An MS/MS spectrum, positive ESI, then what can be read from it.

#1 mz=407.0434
215.016 100 [C6H8NaO7+]
231.085 31
229.031 11 [C7H10NaO7+]
203.050 9
163.020 4 [C3H8NaO6+]
Interpretation: [2M+Na]+ of C6H8O7, probably Citric acid, O=C(O)CC(O)(CC(=O)O)C(=O)O. This ion alone may not settle the call. Observed at 0.4 min.

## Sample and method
Source given for the study: food metagenome
Acquired on: maXis
Preparation in this study: Ethanol extraction of food; C18 reversed-phase UHPLC, Bruker maXis Impact QTOF, positive polarity LC-MS/MS.
Method: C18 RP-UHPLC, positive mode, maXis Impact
Material: Skittles
Extract: ethanol
Dataset: GFOP - Food - Plate23 candy complex
Accession: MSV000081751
